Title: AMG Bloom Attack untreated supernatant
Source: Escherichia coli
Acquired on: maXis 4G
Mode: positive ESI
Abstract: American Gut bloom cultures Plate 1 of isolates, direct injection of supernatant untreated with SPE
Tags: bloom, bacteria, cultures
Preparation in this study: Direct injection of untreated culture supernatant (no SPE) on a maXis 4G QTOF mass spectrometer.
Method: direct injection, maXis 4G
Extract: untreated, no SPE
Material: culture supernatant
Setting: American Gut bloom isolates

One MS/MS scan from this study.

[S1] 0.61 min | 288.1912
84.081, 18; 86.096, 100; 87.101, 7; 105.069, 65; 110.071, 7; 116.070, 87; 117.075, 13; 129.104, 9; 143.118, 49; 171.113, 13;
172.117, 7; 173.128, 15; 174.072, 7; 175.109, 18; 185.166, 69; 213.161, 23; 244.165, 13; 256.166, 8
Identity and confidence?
By mass alone: 171.113 C8H15N2O2+, 143.118 C7H15N2O+, 116.070 C5H10NO2+, 110.071 C5H8N3+, 105.069 C8H9+, 86.096 C5H12N+, 84.081 C5H10N+. Commonly read as 86.096 (leucine or isoleucine immonium), 84.081 (lysine or pipecolate immonium), though other structures fit.
